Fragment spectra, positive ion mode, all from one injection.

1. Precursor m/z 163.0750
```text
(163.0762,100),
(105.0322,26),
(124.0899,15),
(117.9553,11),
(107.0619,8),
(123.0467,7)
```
Tentative composition C10H11O2+. This scan alone may not settle the call. RT 491 s.

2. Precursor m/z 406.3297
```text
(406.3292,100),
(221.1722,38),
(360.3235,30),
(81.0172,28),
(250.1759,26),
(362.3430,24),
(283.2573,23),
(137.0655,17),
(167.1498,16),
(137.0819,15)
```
The ion is C23H45NNaO3+. This ion alone may not settle the call. RT 471 s.

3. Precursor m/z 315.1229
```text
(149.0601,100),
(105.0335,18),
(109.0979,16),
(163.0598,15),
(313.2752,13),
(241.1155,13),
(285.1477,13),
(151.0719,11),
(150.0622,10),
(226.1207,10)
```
[M+H]+ of C18H18O5, probably Diethylene glycol dibenzoate, O=C(OCCOCCOC(=O)c1ccccc1)c1ccccc1. Confidence 0.83. RT 472 s.
Candidates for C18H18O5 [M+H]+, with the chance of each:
  0.83 Diethylene glycol dibenzoate, O=C(OCCOCCOC(=O)c1ccccc1)c1ccccc1
  0.17 none of these
Assigned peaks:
  105.0335 = C7H5O+ benzoyl
  149.0601 = C9H9O2+ (*CCOC(=O)c1ccccc1)
  163.0598 = C6H11O5+

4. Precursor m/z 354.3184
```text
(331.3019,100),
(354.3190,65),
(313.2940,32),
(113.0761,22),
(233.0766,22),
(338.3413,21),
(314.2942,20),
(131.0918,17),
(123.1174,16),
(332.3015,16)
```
Small ions: 123.1174 C9H15+. RT 486 s.

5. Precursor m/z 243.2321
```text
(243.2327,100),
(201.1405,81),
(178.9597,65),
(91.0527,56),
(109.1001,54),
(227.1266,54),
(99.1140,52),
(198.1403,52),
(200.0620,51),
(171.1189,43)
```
Tentative composition C15H31O2+. This scan alone may not settle the call. RT 452 s.

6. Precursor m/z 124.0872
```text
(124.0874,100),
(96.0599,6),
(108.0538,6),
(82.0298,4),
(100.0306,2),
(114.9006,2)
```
Tentative composition C6H10N3+. RT 461 s.

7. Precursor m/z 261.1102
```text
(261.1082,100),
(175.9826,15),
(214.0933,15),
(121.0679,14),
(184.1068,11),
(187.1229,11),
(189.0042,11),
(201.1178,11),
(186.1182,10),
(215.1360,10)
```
Tentative composition C13H18NaO4+. This ion alone may not settle the call. RT 461 s.

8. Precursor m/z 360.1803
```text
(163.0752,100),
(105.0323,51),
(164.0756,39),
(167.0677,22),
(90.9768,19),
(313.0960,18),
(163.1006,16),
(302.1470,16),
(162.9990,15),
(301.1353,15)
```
Tentative composition C20H26NO5+. Some main peaks are unassigned, so the spectrum may be mixed. RT 461 s.

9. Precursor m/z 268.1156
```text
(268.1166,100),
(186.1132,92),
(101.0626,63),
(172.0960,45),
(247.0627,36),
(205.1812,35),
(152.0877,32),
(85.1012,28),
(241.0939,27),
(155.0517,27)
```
Small ions: 85.1012 C6H13+. RT 474 s.

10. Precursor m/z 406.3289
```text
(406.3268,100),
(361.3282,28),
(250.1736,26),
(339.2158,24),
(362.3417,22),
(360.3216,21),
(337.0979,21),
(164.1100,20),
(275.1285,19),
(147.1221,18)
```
Tentative composition C23H45NNaO3+. This ion alone may not settle the call. Some main peaks are unassigned, so the spectrum may be mixed. RT 474 s.

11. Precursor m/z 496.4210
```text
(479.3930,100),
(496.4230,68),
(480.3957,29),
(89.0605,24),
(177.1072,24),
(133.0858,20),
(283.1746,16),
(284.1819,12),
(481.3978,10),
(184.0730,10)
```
Likely formula C26H54O7 ([M+NH4]+, ion C26H58NO7+). Confidence 0.74. RT 447 s.
Candidates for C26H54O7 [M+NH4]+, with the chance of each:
  0.45 3,6,9,12,15,18-Hexaoxadotriacontan-1-ol, CCCCCCCCCCCCCCOCCOCCOCCOCCOCCOCCO
  0.55 none of these
Assigned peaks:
  283.1746 = C12H27O7+
  479.3930 = C26H55O7+
  496.4230 = precursor

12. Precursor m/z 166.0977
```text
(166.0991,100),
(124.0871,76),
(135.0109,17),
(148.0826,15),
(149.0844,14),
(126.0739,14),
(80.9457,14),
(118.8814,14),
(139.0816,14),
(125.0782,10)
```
Tentative composition C8H12N3O+. This scan alone may not settle the call. RT 482 s.

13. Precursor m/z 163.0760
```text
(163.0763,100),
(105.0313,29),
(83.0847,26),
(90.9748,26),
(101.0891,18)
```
The ion is C10H11O2+. This scan alone may not settle the call. RT 456 s.

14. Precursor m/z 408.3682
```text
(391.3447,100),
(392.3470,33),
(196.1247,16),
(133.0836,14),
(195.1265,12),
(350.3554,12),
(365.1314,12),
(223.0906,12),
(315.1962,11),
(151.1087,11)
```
The ion is C22H50NO5+. This scan alone may not settle the call. RT 454 s.

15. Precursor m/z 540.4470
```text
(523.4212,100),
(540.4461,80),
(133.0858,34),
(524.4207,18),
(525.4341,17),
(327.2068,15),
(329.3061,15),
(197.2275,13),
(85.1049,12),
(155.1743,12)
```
Tentative composition C28H62NO8+. This ion alone may not settle the call. Confidence 0.79. RT 447 s.
Assigned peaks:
  197.2275 = C14H29+
  523.4212 = C28H59O8+
  524.4207 = C27H58NO8+
  540.4461 = precursor

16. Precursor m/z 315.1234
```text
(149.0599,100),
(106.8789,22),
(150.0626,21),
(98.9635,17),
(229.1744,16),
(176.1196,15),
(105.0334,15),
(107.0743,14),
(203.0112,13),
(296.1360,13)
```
Tentatively Diethylene glycol dibenzoate, O=C(OCCOCCOC(=O)c1ccccc1)c1ccccc1 or a related isomer (C18H18O5, [M+H]+). Some main peaks are unassigned, so the spectrum may be mixed. RT 471 s.

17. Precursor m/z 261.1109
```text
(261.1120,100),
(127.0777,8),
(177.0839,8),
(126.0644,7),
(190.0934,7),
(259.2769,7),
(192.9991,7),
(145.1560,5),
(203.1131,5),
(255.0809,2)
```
Tentative composition C13H18NaO4+. This ion alone may not settle the call. RT 458 s.

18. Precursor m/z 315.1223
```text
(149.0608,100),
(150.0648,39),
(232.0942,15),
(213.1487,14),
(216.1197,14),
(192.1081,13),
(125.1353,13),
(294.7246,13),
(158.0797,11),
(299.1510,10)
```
Tentative composition C18H19O5+. This scan alone may not settle the call. Some main peaks are unassigned, so the spectrum may be mixed. RT 474 s.

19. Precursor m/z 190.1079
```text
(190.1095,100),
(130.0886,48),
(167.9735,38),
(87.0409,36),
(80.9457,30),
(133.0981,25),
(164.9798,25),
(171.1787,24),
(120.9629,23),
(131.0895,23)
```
The ion is C8H16NO4+. This scan alone may not settle the call. Some main peaks are unassigned, so the spectrum may be mixed. RT 478 s.

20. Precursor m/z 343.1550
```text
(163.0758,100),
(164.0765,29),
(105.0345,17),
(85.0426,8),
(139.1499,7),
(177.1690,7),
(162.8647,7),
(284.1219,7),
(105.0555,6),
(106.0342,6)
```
[M+H]+ of C20H22O5; best candidate, uncertain: Di(propylene glycol) dibenzoate, CC(COCC(C)OC(=O)c1ccccc1)OC(=O)c1ccccc1. Confidence 0.54. RT 453 s.
Candidates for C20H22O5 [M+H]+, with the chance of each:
  0.54 Di(propylene glycol) dibenzoate, CC(COCC(C)OC(=O)c1ccccc1)OC(=O)c1ccccc1
  0.05 2-(2-benzoyloxypropoxy)propyl benzoate, CC(COC(=O)c1ccccc1)OCC(C)OC(=O)c1ccccc1
  0.41 none of these
Assigned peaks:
  105.0345 = C7H5O+
  105.0555 = C4H9O3+
  163.0758 = C10H11O2+

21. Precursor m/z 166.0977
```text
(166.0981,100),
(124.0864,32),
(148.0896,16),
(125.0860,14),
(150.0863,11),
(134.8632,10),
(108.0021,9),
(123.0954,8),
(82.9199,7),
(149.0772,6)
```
The ion is C8H12N3O+. This scan alone may not settle the call. RT 505 s.

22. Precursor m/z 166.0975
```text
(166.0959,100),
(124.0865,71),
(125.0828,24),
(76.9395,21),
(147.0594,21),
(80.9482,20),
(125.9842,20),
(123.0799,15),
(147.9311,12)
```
Tentative composition C8H12N3O+. This scan alone may not settle the call. RT 463 s.

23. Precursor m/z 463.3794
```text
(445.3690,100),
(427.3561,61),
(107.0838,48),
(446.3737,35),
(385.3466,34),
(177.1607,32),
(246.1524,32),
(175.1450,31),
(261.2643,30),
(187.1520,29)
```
Tentative composition C29H51O4+. Some main peaks are unassigned, so the spectrum may be mixed. RT 480 s.

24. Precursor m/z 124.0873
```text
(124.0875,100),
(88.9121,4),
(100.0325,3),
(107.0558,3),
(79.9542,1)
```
Tentative composition C6H10N3+. This scan alone may not settle the call. RT 463 s.

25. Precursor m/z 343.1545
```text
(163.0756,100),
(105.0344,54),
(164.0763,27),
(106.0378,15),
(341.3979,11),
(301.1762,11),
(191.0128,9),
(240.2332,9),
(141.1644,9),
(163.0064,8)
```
[M+H]+ of C20H22O5; probably Di(propylene glycol) dibenzoate, CC(COCC(C)OC(=O)c1ccccc1)OC(=O)c1ccccc1 or a near isomer. Class: Benzene and substituted derivatives. Confidence 0.74. RT 456 s.
Candidates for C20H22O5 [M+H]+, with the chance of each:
  0.43 Di(propylene glycol) dibenzoate, CC(COCC(C)OC(=O)c1ccccc1)OC(=O)c1ccccc1
  0.18 2-(2-benzoyloxypropoxy)propyl benzoate, CC(COC(=O)c1ccccc1)OCC(C)OC(=O)c1ccccc1
  0.07 3-(3-benzoyloxypropoxy)propyl benzoate, O=C(OCCCOCCCOC(=O)c1ccccc1)c1ccccc1
  0.32 none of these
Assigned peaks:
  105.0344 = C7H5O+
  163.0756 = C10H11O2+

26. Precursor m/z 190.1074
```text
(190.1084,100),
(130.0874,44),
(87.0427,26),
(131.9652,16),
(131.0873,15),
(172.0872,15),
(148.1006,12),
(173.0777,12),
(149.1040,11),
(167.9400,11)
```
Tentative composition C8H16NO4+. RT 479 s.

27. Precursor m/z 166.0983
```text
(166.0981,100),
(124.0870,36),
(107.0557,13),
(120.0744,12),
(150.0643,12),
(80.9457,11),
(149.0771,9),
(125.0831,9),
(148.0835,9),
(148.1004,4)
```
Tentative composition C8H12N3O+. This scan alone may not settle the call. RT 507 s.

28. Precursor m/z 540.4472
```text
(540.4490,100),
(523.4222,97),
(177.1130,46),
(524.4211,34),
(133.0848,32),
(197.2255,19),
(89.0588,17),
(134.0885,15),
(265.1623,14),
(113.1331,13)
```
Tentative composition C28H62NO8+. Confidence 0.74. RT 446 s.
Assigned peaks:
  113.1331 = C8H17+
  197.2255 = C14H29+
  265.1623 = C12H25O6+
  523.4222 = C28H59O8+
  524.4211 = C27H58NO8+
  540.4490 = precursor

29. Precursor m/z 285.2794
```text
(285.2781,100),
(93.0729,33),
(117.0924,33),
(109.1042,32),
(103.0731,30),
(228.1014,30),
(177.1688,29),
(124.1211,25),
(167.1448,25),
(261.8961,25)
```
Tentative composition C18H37O2+. Some main peaks are unassigned, so the spectrum may be mixed. RT 502 s.

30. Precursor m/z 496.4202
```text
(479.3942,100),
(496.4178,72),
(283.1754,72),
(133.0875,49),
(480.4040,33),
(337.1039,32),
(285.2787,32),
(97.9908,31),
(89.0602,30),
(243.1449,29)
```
Tentative composition C26H58NO7+. RT 450 s.

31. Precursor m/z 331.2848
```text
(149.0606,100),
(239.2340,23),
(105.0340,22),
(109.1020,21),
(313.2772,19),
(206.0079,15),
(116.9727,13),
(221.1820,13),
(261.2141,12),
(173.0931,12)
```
Tentative composition C19H39O4+. RT 445 s.

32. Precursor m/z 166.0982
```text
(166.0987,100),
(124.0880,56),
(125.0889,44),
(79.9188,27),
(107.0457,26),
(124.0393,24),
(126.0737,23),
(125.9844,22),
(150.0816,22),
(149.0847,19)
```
Tentative composition C8H12N3O+. This scan alone may not settle the call. RT 494 s.

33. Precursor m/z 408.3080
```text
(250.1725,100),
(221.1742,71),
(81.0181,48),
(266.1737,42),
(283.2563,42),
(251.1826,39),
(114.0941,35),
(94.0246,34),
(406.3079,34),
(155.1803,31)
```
Small ions: 155.1803 C11H23+. RT 467 s.

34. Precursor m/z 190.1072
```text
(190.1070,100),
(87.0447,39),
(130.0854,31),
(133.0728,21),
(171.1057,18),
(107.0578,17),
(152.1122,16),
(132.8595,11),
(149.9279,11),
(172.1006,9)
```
Tentative composition C8H16NO4+. Confidence 0.79. RT 512 s.
Assigned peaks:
  87.0447 = C4H7O2+
  130.0854 = C6H12NO2+
  190.1070 = precursor

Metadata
Sample origin: Homo sapiens
Mass spectrometer: maXis (Bruker Daltonics maXis series)
Preparation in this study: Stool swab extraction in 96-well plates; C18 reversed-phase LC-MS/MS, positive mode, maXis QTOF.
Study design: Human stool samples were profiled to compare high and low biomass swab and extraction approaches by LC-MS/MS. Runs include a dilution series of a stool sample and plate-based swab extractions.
Material: human stool
Title: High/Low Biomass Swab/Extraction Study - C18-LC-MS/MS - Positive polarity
